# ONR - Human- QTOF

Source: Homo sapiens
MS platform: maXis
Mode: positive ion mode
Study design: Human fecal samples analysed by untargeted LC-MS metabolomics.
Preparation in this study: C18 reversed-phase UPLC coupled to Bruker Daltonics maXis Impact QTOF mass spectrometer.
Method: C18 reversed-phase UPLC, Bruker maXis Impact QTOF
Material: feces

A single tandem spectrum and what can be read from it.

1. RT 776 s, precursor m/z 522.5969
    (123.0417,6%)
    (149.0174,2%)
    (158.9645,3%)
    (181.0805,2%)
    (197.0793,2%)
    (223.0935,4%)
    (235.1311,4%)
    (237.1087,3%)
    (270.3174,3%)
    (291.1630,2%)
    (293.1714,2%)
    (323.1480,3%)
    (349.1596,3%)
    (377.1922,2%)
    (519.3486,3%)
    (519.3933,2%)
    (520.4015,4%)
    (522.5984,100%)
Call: Ion formula probably C36H76N+.
